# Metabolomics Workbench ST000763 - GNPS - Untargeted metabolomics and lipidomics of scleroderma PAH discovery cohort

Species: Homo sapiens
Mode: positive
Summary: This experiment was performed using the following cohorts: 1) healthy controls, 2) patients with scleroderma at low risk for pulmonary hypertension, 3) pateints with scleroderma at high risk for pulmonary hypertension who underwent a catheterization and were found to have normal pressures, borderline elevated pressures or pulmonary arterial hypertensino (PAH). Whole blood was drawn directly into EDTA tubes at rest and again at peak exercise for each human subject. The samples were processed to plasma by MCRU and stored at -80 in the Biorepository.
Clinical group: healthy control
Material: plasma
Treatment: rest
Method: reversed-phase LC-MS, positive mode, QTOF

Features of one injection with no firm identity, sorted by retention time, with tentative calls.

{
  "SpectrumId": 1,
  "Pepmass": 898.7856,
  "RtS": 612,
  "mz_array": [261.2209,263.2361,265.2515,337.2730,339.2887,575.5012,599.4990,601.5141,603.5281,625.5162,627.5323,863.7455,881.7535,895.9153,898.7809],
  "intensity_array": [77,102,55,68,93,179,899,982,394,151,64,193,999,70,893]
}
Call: The ion is C57H104NO6+.

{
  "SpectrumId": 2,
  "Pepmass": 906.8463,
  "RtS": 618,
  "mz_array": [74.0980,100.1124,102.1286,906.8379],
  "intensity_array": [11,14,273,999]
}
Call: Low-mass fragments fit 102.1286 C6H16N+, 100.1124 C6H14N+.

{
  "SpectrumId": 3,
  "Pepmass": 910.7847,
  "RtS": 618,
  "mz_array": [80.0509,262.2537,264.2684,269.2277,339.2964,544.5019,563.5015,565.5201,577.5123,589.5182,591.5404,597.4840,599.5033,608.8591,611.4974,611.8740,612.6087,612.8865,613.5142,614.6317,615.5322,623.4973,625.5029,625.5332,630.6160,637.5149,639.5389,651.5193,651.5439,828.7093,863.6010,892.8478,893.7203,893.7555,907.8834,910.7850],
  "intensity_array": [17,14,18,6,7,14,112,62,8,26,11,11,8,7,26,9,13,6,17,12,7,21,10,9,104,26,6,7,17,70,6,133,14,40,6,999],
  "assignment": ["","C18H32N+","C18H34N+","C20H29+","","C40H64+•","C36H67O4+","C36H69O4+","","C38H69O4+","","","C39H67O4+","","","","C42H78NO+","","","","C40H71O4+","","","","C42H80NO2+","","C42H71O4+","","C39H73NO6+•","C52H94NO6+ (C6H10 lost)","","","","C58H101O6+ (NH3 lost)","","C58H104NO6+ (precursor)"]
}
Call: The ion is C58H104NO6+. Likely class: Glycerolipids.

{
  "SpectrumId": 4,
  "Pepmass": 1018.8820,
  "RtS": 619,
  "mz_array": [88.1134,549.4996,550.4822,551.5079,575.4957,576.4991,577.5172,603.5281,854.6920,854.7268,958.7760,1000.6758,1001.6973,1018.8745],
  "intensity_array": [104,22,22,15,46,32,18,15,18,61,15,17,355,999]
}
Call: Tentative composition C66H116NO6+. This scan alone may not settle the call.

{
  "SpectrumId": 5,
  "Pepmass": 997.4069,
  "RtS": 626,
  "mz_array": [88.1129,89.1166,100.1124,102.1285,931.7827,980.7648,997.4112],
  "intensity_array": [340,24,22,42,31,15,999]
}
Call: Low-mass fragments fit 102.1285 C6H16N+, 100.1124 C6H14N+, 88.1129 C5H14N+.

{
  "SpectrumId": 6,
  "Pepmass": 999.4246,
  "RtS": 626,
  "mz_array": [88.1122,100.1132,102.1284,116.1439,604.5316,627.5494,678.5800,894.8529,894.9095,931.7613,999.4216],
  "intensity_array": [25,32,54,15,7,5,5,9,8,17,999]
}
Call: Low-mass fragments fit 116.1439 C7H18N+, 102.1284 C6H16N+, 100.1132 C6H14N+, 88.1122 C5H14N+.

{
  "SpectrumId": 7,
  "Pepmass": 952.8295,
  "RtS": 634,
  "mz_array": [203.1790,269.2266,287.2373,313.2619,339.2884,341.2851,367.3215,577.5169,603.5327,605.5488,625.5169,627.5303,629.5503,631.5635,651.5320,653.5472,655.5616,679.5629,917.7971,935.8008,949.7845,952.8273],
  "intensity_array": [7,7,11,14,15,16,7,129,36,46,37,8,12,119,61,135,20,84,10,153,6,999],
  "assignment": ["C15H23+","C20H29+","C20H31O+","","C21H39O3+","C24H37O+","C23H43O3+","C37H69O4+","C39H71O4+","C39H73O4+","C41H69O4+","","C41H73O4+","C41H75O4+","C43H71O4+","C43H73O4+","","C45H75O4+","C61H105O5+ (H2O + NH3 lost)","","","C61H110NO6+ (precursor)"]
}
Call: The ion is C61H110NO6+. Likely class: Glycerolipids.

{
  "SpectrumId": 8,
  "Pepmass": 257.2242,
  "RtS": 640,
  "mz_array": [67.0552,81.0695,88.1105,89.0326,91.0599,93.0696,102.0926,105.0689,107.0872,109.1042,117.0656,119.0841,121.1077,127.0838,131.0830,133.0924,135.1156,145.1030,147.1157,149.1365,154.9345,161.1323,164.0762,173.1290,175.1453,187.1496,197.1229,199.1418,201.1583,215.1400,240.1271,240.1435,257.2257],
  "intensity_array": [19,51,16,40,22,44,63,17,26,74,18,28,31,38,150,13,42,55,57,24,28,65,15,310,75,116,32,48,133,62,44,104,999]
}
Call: Tentative composition C19H29+. This scan alone may not settle the call.

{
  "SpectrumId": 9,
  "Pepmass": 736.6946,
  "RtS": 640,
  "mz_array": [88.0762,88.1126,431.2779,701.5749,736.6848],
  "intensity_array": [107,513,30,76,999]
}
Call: Low-mass fragments fit 88.1126 C5H14N+, 88.0762 C4H10NO+. Ranked ion formulas (unconfirmed): C50H90NO2+ 0.57.

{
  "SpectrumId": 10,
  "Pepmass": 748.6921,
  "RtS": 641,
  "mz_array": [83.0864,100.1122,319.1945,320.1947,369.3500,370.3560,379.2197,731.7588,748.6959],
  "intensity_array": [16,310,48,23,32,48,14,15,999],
  "assignment": ["C6H11+","","","","C27H45+","","","","C51H90NO2+ (precursor)"]
}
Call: Tentative composition C51H90NO2+.

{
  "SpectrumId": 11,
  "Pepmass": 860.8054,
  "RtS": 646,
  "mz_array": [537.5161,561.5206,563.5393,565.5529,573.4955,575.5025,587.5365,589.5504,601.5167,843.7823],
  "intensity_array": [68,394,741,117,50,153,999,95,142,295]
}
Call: The ion is C55H106NO5+. This ion alone may not settle the call.

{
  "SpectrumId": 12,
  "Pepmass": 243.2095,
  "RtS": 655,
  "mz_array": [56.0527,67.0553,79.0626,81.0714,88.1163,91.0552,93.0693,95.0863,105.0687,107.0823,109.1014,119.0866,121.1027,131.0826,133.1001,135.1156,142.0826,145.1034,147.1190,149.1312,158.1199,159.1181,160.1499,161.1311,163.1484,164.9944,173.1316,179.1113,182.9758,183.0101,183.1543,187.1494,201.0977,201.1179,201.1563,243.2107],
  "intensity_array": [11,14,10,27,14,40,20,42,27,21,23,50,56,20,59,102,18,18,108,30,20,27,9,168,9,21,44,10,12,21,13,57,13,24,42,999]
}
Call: The ion is C18H27+. This scan alone may not settle the call.

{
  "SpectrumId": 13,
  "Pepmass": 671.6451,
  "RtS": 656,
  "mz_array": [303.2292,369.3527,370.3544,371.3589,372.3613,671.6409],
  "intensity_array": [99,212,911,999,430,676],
  "assignment": ["","C27H45+","","","","C44H83N2O2+ (precursor)"]
}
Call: Tentative composition C44H83N2O2+. This ion alone may not settle the call.

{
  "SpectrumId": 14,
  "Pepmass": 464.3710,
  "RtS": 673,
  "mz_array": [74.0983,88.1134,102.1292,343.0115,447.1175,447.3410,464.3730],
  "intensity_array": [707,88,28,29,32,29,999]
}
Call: Tentative composition C28H50NO4+. This scan alone may not settle the call.

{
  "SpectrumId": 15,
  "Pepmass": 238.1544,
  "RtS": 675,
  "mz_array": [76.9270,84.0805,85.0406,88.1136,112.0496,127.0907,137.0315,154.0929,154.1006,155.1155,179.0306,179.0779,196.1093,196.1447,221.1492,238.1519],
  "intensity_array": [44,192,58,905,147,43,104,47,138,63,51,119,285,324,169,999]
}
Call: Neutral losses: C2H2O to 196.1447. Low-mass fragments fit 85.0406 C3H5N2O+, 84.0805 C5H10N+. Possible markers: 84.0805 (lysine or pipecolate immonium).

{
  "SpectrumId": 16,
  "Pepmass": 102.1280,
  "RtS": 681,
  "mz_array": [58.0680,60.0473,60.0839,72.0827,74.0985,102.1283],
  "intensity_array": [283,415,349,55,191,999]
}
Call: Tentative composition C6H16N+. Much of the strong signal is not assigned to this ion.
